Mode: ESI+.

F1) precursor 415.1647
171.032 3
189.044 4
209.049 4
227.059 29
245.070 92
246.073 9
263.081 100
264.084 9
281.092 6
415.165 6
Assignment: Tentative formulas, best first: C17H27N4O6S+ (score 0.10, explains 100%). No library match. Retention time: 3.5 min.

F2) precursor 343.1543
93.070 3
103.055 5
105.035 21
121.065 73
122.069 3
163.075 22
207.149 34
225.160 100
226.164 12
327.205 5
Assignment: Composition C20H23O5+; not identified further. This scan alone may not settle the call. Much of the strong signal is not assigned to this ion. Retention time: 3.6 min.

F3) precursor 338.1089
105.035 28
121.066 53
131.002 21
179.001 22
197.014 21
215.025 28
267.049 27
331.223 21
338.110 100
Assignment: Best ion formula, uncertain: C18H18NaO5+. The selected precursor is its M+1 isotope peak. Retention time: 3.7 min.

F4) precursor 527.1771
140.048 3
153.055 7 C8H9O3+
154.063 4
155.073 3
181.050 100 C9H9O4+
182.053 11
185.081 21 C9H13O4+
199.061 6 C9H11O5+
229.074 3
247.085 10
325.090 8 C15H17O8+
343.104 4
525.182 6
Assignment: [M+H]+ of C24H30O13; a weak lead is COc1cc(C(=O)OCC2OC(Oc3cc(OC)c(OC)c(OC)c3)C(O)C(O)C2O)cc(OC)c1O or something close to it. Class: Tannins. Estimated probability 0.53. Retention time: 3.8 min.
Chance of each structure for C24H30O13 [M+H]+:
COc1cc(C(=O)OCC2OC(Oc3cc(OC)c(OC)c(OC)c3)C(O)C(O)C2O)cc(OC)c1O 0.12
COc1cc(OC)c(OC2OC(COC(=O)c3cc(OC)c(O)c(OC)c3)C(O)C(O)C2O)c(OC)c1 (in silico) 0.04
something else 0.84

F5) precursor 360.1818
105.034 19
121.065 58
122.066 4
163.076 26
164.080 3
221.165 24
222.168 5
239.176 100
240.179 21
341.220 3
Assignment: Best ion formula, uncertain: C20H26NO5+. This ion alone may not settle the call. Retention time: 3.8 min.

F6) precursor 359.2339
93.070 2
103.055 3 C8H7+
121.065 40 C8H9O+
122.069 3
163.076 2
221.165 16 C13H21N2O+ (loss of C8H10O2)
222.168 3
239.176 56 C13H23N2O2+ (loss of C8H8O)
240.179 8
341.224 3 C21H29N2O2+ (loss of H2O)
359.234 100 precursor
Assignment: Likely formula C21H30N2O3 ([M+H]+, ion C21H31N2O3+). Estimated probability 0.73. Retention time: 3.8 min.

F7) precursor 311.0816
92.051 21 C6H6N+ (piece *c1ccc(N)cc1)
108.045 37 C6H6NO+
127.051 3
141.054 4
154.062 10 C6H8N3O2+ (piece *Nc1cc(OC)nc(OC)n1)
155.069 8
156.012 40 C6H6NO2S+ (piece *S(=O)(=O)c1ccc(N)cc1)
156.077 100 C6H10N3O2+ (piece *Nc1cc(OC)nc(OC)n1)
157.080 7
173.059 7
218.024 7 C6H8N3O4S+ (piece *S(=O)(=O)Nc1cc(OC)nc(OC)n1)
230.080 5
245.104 11 C12H13N4O2+ (loss of H2O2S)
311.082 19 precursor
Assignment: Likely Sulfadimethoxine, COc1cc(NS(=O)(=O)c2ccc(N)cc2)nc(OC)n1 (C12H14N4O4S, [M+H]+). Estimated probability 0.79. Retention time: 3.9 min.
Chance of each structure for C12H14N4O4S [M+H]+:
Sulfadimethoxine, COc1cc(NS(=O)(=O)c2ccc(N)cc2)nc(OC)n1 0.79
sulphamoprine, COc1cc(OC)nc(NS(=O)(=O)c2ccc(N)cc2)n1 0.09
Sulfadoxine, COc1ncnc(NS(=O)(=O)c2ccc(N)cc2)c1OC 0.05
something else 0.07

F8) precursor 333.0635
105.035 28 C7H5O+
149.060 100 C9H9O2+ (loss of C3H5N4NaO2S)
150.063 9
333.064 13 precursor
Assignment: Likely Sulfadimethoxine, COc1cc(NS(=O)(=O)c2ccc(N)cc2)nc(OC)n1 (C12H14N4O4S, [M+Na]+). Class: Benzene and substituted derivatives. This ion alone may not settle the call. Estimated probability 0.74. Retention time: 3.9 min.

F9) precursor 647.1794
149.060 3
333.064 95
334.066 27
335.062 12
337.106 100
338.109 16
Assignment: Tentative formulas, best first: C27H35O18+ (score 0.37, explains 100%); C34H31O13+ (score 0.09, explains 100%). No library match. Retention time: 3.9 min.

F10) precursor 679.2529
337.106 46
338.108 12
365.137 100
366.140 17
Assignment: Tentative formulas, best first: C40H39O10+ (score 0.13, explains 100%). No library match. Retention time: 3.9 min.

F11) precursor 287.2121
91.054 4
93.072 6 C7H9+ (loss of C11H18N2O)
95.050 4 C6H7O+ (loss of C12H20N2)
103.056 11 C8H7+ (loss of C10H20N2O)
105.034 5 C7H5O+ (loss of C11H22N2)
121.065 69 C8H9O+ (loss of C10H18N2)
122.069 7
131.002 4
149.013 4
167.154 100 C10H19N2+ (loss of C8H8O)
168.159 12
215.022 6
287.213 48 precursor
Assignment: Best ion formula, uncertain: C18H27N2O+. Estimated probability 0.73. Retention time: 4.0 min.

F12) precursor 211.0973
95.050 18 C6H7O+ (loss of C5H8O3)
105.034 100 C7H5O+ benzoyl
106.040 8
149.060 67 C9H9O2+ (piece *CCOC(=O)c1ccccc1)
150.065 5
Assignment: Likely 2-(2-Hydroxyethoxy)ethyl benzoate, O=C(OCCOCCO)c1ccccc1 (C11H14O4, [M+H]+). Estimated probability 0.76. Retention time: 4.0 min.
Chance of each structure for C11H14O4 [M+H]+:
2-(2-Hydroxyethoxy)ethyl benzoate, O=C(OCCOCCO)c1ccccc1 0.76
something else 0.24

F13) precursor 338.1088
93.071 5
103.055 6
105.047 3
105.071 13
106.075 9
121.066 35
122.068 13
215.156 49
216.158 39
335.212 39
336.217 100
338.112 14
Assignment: Best ion formula, uncertain: C18H18NaO5+. The selected precursor is its M+1 isotope peak. Retention time: 4.2 min.

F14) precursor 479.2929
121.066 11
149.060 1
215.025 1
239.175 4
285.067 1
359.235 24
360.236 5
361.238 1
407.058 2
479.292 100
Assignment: Tentative formulas, best first: C26H43N2O4S+ (score 0.15, explains 88%). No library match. Retention time: 4.3 min.

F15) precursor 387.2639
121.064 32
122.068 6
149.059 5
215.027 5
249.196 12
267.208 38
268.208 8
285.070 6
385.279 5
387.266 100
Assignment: Best ion formula, uncertain: C19H36N3O5+. The selected precursor is its M+1 isotope peak. Estimated probability 0.52. Retention time: 4.4 min.

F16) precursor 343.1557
105.034 100 C7H5O+
105.071 3
106.038 18
139.113 3
163.076 91 C10H11O2+ (loss of C10H12O3)
164.079 10
179.005 3
267.050 5
273.104 3
285.063 6
Assignment: [M+H]+ of C20H22O5; best candidate, uncertain: Di(propylene glycol) dibenzoate, CC(COCC(C)OC(=O)c1ccccc1)OC(=O)c1ccccc1. Class: Benzene and substituted derivatives. Estimated probability 0.60. Retention time: 4.4 min.
Chance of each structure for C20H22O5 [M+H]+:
Di(propylene glycol) dibenzoate, CC(COCC(C)OC(=O)c1ccccc1)OC(=O)c1ccccc1 0.60
2-(2-benzoyloxypropoxy)propyl benzoate, CC(COC(=O)c1ccccc1)OCC(C)OC(=O)c1ccccc1 0.11
3-(3-benzoyloxypropoxy)propyl benzoate, O=C(OCCCOCCCOC(=O)c1ccccc1)c1ccccc1 0.10
2-(1-benzoyloxypropan-2-yloxy)propyl benzoate, CC(COC(=O)c1ccccc1)OC(C)COC(=O)c1ccccc1 0.09
something else 0.10

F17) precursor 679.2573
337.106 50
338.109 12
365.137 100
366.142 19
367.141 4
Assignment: Tentative formulas, best first: C28H43N2O17+ (score 0.09, explains 100%). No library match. Retention time: 4.5 min.

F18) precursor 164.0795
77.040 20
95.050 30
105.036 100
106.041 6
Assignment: Composition C10H11O2+; not identified further. The selected precursor is its M+1 isotope peak. Estimated probability 0.96. Retention time: 4.5 min.

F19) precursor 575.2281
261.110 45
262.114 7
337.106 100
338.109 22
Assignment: Best ion formula, uncertain: C31H36NaO9+. Estimated probability 0.60. Retention time: 4.6 min.

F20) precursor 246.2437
88.077 10 C4H10NO+ (loss of C10H22O)
106.087 10 C4H12NO2+ (loss of C10H20)
131.005 5
197.012 11
215.025 9
228.234 8 C14H30NO+ (loss of H2O)
246.244 100 precursor
Assignment: Composition C14H32NO2+; not identified further. Estimated probability 0.98. Retention time: 4.6 min.
Chance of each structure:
2-[decyl(2-hydroxyethyl)amino]ethanol, CCCCCCCCCCN(CCO)CCO as [M+H]+ 0.09
Myristic acid, CCCCCCCCCCCCCC(=O)O as [M+NH4]+ 0.06
something else 0.85

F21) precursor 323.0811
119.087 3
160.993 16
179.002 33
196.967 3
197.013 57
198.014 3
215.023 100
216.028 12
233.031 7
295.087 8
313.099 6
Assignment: Likely metal adduct ion. Estimated probability 0.58. Retention time: 4.6 min.

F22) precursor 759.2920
297.125 34 C17H17N2O3+
298.128 4
299.139 4
473.157 8
523.237 6
583.259 100 C33H35N4O6+ (loss of C6H8O6)
584.262 38
585.265 9
625.269 5
741.280 14 C39H41N4O11+ (loss of H2O)
742.277 5
759.292 82 precursor
Assignment: Likely formula C39H42N4O12 ([M+H]+, ion C39H43N4O12+). This scan alone may not settle the call. Estimated probability 0.74. Retention time: 4.8 min.

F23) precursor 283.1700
105.035 14 C7H5O+ (loss of C12H18O)
107.050 100 C7H7O+ (loss of C12H16O)
108.053 6
133.065 8 C9H9O+ (loss of C10H14O)
147.083 5
197.017 9
215.024 15
Assignment: Composition C19H23O2+; not identified further. This scan alone may not settle the call. Estimated probability 0.97. Retention time: 4.9 min.

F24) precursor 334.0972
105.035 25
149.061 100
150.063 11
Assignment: No formula scored well. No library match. Retention time: 5.1 min.

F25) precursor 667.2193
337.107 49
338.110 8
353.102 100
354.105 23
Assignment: Tentative formulas, best first: C31H39O16+ (score 0.15, explains 95%). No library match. Retention time: 5.2 min.

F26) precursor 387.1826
92.052 3
93.071 10 C7H9+
103.056 3
105.034 5 C7H5O+
105.071 100 C8H9+
106.073 6
121.066 21 C8H9O+
173.101 3
215.024 5
215.092 3
229.110 22 C11H17O5+ (loss of C11H10O)
230.115 15
231.123 11 C11H19O5+ (loss of C11H8O)
293.072 4
Assignment: Likely formula C22H26O6 ([M+H]+, ion C22H27O6+). Estimated probability 0.88. Retention time: 5.3 min.
Chance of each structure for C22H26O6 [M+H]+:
Cc1ccc(C2OC3COC(c4ccc(C)cc4)OC3C(C(O)CO)O2)cc1 0.51
Cc1ccc(C2OCC(C3OC(c4ccc(C)cc4)OC3C(O)CO)O2)cc1 0.05
Cc1ccc(C2OCC(C(O)C(O)C3COC(c4ccc(C)cc4)O3)O2)cc1 0.04
something else 0.40

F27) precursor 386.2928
81.072 6 C6H9+
83.087 8 C6H11+
85.030 7 C4H5O2+
95.087 55 C7H11+
96.091 5
97.103 7 C7H13+
109.102 52 C8H13+
123.118 13 C9H15+
144.104 19 C7H14NO2+
165.165 23 C12H21+
166.167 4
183.175 33 C12H23O+
327.220 5 C18H31O5+ (loss of C3H9N)
386.293 100 precursor
Assignment: Likely formula C21H39NO5 ([M+H]+, ion C21H40NO5+). Estimated probability 0.85. Retention time: 5.5 min.

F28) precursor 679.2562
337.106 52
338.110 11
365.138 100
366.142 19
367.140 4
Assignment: Tentative formulas, best first: C40H39O10+ (score 0.14, explains 100%). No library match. Retention time: 5.5 min.

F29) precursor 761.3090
241.135 7 C15H17N2O+
299.140 72 C17H19N2O3+
300.144 15
301.148 3
457.163 6
475.175 100
476.177 31
477.183 5
Assignment: Best ion formula, uncertain: C39H45N4O12+. Estimated probability 0.69. Retention time: 5.6 min.
Chance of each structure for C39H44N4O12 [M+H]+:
Bilirubin glucuronide, C=CC1=C(C)C(=Cc2[nH]c(Cc3[nH]c(C=C4NC(=O)C(C)=C4C=C)c(C)c3CCC(=O)O)c(CCC(=O)OC3OC(C(=O)O)C(O)C(O)C3O)c2C)NC1=O 0.30
mono(glucosyluronic acid)bilirubin, C=CC1=C(C)C(=Cc2[nH]c(Cc3[nH]c(C=C4NC(=O)C(C)=C4C=C)c(C)c3CCC(=O)OC3OC(C(=O)O)C(O)C(O)C3O)c(CCC(=O)O)c2C)NC1=O 0.12
C=CC1=C(C)C(=Cc2[nH]c(Cc3[nH]c(C=C4NC(=O)C(C)=C4C=C)c(C)c3CCC(=O)O)c(CCC(=O)OC3C(O)OC(C(=O)O)C(O)C3O)c2C)NC1=O 0.08
something else 0.50

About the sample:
Organism or sample type: Homo sapiens
Mass spectrometer: maXis
Preparation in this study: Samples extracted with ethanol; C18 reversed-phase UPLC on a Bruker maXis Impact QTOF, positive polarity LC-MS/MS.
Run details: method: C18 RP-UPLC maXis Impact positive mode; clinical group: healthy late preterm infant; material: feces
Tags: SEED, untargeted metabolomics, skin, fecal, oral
